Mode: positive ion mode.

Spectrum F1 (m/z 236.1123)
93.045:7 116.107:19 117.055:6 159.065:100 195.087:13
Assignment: [M+NH4]+ of C9H14O6, probably triacetin, CC(=O)OCC(COC(C)=O)OC(C)=O. Estimated probability 0.86. Observed at 142 s.
Peak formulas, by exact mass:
  159.065: C7H11O4+ (loss of C2H7NO2)
  117.055: C5H9O3+
Candidates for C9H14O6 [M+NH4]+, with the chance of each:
  86% triacetin, CC(=O)OCC(COC(C)=O)OC(C)=O
  14% other

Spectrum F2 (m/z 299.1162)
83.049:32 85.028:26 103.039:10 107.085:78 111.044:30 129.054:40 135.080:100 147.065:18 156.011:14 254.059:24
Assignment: Mass differences fit C2H7N to 254.059. Small ions: 147.065 C6H11O4+, 135.080 C9H11O+, 129.054 C6H9O3+, 111.044 C6H7O2+, 107.085 C8H11+, 103.039 C4H7O3+, 85.028 C4H5O2+, 83.049 C5H7O+. Candidate ion formulas, none certain: C12H19N4O3S+ (score 0.26, explains 89%); C11H25O5P2+ (score 0.12, explains 83%). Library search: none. Observed at 145 s.

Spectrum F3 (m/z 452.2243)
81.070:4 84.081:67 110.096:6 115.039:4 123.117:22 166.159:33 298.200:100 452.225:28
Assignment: [M+Na]+ of C21H35NO8; best candidate, uncertain: COC(=O)CCC(=O)OCCN1C(C)(C)CC(OC(=O)CCC(=O)OC)CC1(C)C. Estimated probability 0.52. Observed at 145 s.
Peak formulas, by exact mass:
  452.225: C21H35NNaO8+ (precursor)
  298.200: C16H28NO4+
  166.159: C11H20N+
  123.117: C9H15+
  115.039: C5H7O3+
  110.096: C7H12N+
  84.081: C5H10N+
  81.070: C6H9+
Candidates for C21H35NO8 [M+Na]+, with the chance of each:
  52% COC(=O)CCC(=O)OCCN1C(C)(C)CC(OC(=O)CCC(=O)OC)CC1(C)C
  48% other

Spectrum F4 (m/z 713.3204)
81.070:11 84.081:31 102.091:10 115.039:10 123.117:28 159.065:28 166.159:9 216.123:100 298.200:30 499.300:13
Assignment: Small ions: 166.159 C11H20N+, 159.065 C7H11O4+, 123.117 C9H15+, 115.039 C5H7O3+, 102.091 C5H12NO+, 84.081 C5H10N+, 81.070 C6H9+. Formula: undetermined. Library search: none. Observed at 146 s.

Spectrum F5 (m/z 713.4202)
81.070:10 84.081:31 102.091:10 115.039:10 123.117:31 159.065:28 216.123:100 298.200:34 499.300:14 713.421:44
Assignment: Best ion formula, uncertain: C36H61N2O12+. Estimated probability 0.67. Observed at 147 s.
Peak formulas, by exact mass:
  713.421: C36H61N2O12+ (precursor)
  499.300: C25H43N2O8+
  298.200: C16H28NO4+
  216.123: C10H18NO4+
  159.065: C7H11O4+
  123.117: C9H15+
  115.039: C5H7O3+
  102.091: C5H12NO+
  84.081: C5H10N+
  81.070: C6H9+

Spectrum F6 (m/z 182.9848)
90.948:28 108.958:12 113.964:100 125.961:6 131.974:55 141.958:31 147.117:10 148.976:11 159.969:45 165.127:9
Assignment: Likely inorganic or metal-containing ion. Estimated probability 0.80. Observed at 149 s.

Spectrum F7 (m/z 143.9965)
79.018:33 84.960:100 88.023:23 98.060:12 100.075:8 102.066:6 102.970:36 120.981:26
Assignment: Likely calcium adduct ion: CaC3H6NO3+. Estimated probability 0.58. Observed at 149 s.

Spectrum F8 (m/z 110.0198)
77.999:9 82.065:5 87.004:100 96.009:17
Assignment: Likely magnesium adduct ion: MgC2H4N3O+. Estimated probability 0.92. Observed at 152 s.

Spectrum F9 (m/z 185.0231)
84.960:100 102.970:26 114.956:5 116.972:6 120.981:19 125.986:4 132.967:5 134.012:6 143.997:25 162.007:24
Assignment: Likely calcium adduct ion: CaC5H9N2O3+. Estimated probability 0.93. Observed at 156 s.

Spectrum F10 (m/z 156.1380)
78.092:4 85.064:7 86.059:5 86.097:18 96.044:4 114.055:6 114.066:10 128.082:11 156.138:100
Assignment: Best ion formula, uncertain: C9H18NO+. Observed at 163 s.

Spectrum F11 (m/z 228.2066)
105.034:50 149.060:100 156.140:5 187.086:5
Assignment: Best ion formula, uncertain: C12H26N3O+. A better scan would help confirm this. Observed at 165 s.

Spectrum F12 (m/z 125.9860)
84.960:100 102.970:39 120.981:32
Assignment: Likely calcium adduct ion: CaC3H4NO2+. Estimated probability 0.65. Observed at 166 s.

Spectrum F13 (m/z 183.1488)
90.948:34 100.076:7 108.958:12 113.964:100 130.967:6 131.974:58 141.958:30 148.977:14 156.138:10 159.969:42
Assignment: Best ion formula, uncertain: C10H19N2O+. A better scan would help confirm this. Some main peaks are unassigned, so the spectrum may be mixed. Observed at 168 s.

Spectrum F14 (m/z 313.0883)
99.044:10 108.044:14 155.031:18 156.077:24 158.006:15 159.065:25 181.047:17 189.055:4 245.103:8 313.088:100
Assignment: Ion C12H18NaO8+, likely [M+Na]+ of C12H18O8; structure open. Estimated probability 0.76. Observed at 170 s.
Peak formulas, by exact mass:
  313.088: C12H18NaO8+ (precursor)
  189.055: C11H9O3+
  181.047: C7H10NaO4+
  159.065: C7H11O4+
  155.031: C5H8NaO4+
  99.044: C5H7O2+
Candidates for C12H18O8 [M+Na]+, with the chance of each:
  17% 2-(3-acetyloxypropanoyloxy)ethyl 3-acetyloxypropanoate, CC(=O)OCCC(=O)OCCOC(=O)CCOC(C)=O
  13% COC(=O)CCC(=O)OCCOC(=O)CCC(=O)OC
  3% 2,3-diacetyloxypropyl 2-acetyloxypropanoate, CC(=O)OCC(COC(=O)C(C)OC(C)=O)OC(C)=O
  3% 2-(2-acetyloxypropanoyloxy)ethyl 2-acetyloxypropanoate, CC(=O)OC(C)C(=O)OCCOC(=O)C(C)OC(C)=O
  64% other

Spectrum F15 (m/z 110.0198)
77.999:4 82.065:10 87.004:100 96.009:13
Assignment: Likely magnesium adduct ion: MgC2H4N3O+. A better scan would help confirm this. Estimated probability 0.90. Observed at 185 s.

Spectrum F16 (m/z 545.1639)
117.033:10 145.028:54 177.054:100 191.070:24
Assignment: Tentatively 3,5-Diferuloylquinic acid, COc1cc(C=CC(=O)OC2CC(O)(C(=O)O)CC(OC(=O)C=Cc3ccc(O)c(OC)c3)C2O)ccc1O or a related isomer (C27H28O12, [M+H]+). Estimated probability 0.53. Observed at 186 s.
Peak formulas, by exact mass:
  191.070: C11H11O3+
  177.054: C10H9O3+
  145.028: C9H5O2+
  117.033: C8H5O+
Candidates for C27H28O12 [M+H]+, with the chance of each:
  22% COc1ccc(C=CC(=O)OC2CC(O)(C(=O)O)CC(O)C2OC(=O)C=Cc2ccc(O)c(OC)c2)cc1O
  6% 4,5-Diferuloylquinic acid, COc1cc(C=CC(=O)OC2CC(O)(C(=O)O)CC(O)C2OC(=O)C=Cc2ccc(O)c(OC)c2)ccc1O
  3% 3,5-Diferuloylquinic acid, COc1cc(C=CC(=O)OC2CC(O)(C(=O)O)CC(OC(=O)C=Cc3ccc(O)c(OC)c3)C2O)ccc1O
  69% other

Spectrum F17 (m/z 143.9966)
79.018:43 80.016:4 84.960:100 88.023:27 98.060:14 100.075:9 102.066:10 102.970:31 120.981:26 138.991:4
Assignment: Likely calcium adduct ion: CaC3H6NO3+. Estimated probability 0.58. Observed at 188 s.

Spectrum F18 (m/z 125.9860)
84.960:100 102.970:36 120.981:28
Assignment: Likely calcium adduct ion: CaC3H4NO2+. Estimated probability 0.65. Observed at 189 s.

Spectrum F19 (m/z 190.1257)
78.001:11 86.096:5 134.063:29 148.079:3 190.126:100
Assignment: Ion C9H20NOS+, likely [M+H]+ of C9H19NOS; structure open. Estimated probability 0.87. Observed at 192 s.
Peak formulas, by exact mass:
  190.126: C9H20NOS+ (precursor)
  148.079: C6H14NOS+ (loss of C3H6)
  134.063: C5H12NOS+ (loss of C4H8)
  86.096: C5H12N+
  78.001: CH4NOS+

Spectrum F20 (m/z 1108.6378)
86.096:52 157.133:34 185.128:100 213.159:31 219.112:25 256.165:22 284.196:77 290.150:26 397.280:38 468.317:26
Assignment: Small ions: 157.133 C8H17N2O+, 86.096 C5H12N+. Formula: undetermined. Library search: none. Observed at 193 s.

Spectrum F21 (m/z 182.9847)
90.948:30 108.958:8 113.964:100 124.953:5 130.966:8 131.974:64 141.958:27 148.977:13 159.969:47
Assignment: Likely inorganic or metal-containing ion. Estimated probability 0.80. Observed at 196 s.

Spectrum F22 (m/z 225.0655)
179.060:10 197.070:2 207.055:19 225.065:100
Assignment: [M+H]+ of C13H8N2O2, probably phenazine-1-carboxylic acid, O=C(O)c1cccc2nc3ccccc3nc12. Estimated probability 0.90. Observed at 198 s.
Peak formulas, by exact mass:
  225.065: C13H9N2O2+ (precursor)
  207.055: C13H7N2O+ (loss of H2O)
  197.070: C12H9N2O+ (loss of CO)
  179.060: C12H7N2+ (loss of CH2O2)
Candidates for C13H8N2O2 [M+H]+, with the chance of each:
  90% phenazine-1-carboxylic acid, O=C(O)c1cccc2nc3ccccc3nc12
  10% other

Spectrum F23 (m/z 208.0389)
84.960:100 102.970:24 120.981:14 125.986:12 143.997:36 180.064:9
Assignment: Likely calcium adduct ion: CaC7H10N3O2+. Estimated probability 0.80. Observed at 200 s.

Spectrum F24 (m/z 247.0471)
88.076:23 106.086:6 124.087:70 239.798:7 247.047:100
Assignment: The ion is C13H8N2NaO2+. This ion alone may not settle the call. Observed at 200 s.

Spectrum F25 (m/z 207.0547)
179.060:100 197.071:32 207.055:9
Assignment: [M+H-H2O]+ of C13H8N2O2, probably phenazine-1-carboxylic acid, O=C(O)c1cccc2nc3ccccc3nc12. Estimated probability 0.88. Observed at 200 s.
Peak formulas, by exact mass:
  207.055: C13H7N2O+ (precursor)
  179.060: C12H7N2+ (loss of CO)
Candidates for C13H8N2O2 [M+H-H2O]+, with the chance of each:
  88% phenazine-1-carboxylic acid, O=C(O)c1cccc2nc3ccccc3nc12
  12% other

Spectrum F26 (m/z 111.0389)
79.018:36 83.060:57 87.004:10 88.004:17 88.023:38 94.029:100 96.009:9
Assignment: Formula: undetermined. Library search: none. Observed at 203 s.

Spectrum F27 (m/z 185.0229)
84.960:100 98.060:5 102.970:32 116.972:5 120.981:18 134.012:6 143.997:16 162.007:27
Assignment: Likely calcium adduct ion: CaC5H9N2O3+. Estimated probability 0.93. Observed at 203 s.

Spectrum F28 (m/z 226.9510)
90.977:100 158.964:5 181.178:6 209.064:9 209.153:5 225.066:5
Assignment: Likely salt cluster ion: C3HO4F3Na3+. Estimated probability 0.97. Observed at 203 s.

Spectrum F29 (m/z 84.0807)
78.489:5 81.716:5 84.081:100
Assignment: The ion is C5H10N+. A better scan would help confirm this. Observed at 211 s.

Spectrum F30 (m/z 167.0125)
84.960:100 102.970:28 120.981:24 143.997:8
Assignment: Likely inorganic or metal-containing ion. Estimated probability 0.80. Observed at 224 s.

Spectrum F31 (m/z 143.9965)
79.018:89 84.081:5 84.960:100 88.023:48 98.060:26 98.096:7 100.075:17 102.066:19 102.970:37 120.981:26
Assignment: Likely calcium adduct ion: CaC3H6NO3+. Estimated probability 0.58. Observed at 225 s.

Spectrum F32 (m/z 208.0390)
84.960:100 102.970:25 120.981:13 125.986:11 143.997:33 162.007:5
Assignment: Likely calcium adduct ion: CaC7H10N3O2+. Estimated probability 0.80. Observed at 230 s.

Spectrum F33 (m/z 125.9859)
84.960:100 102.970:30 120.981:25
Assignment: Likely calcium adduct ion: CaC3H4NO2+. Estimated probability 0.65. Observed at 230 s.

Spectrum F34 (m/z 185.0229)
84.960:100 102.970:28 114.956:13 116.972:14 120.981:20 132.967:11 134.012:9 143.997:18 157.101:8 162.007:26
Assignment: Likely inorganic or metal-containing ion. Estimated probability 0.80. Observed at 232 s.

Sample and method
Source: Homo sapiens
Instrument: Q Exactive
Method: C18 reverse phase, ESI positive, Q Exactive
Extract: methanol-water (1:1)
Material: tooth powder
Clinical group: no disease reported
Title: phase2 1000 teeth
Keywords: Teeth, Stains
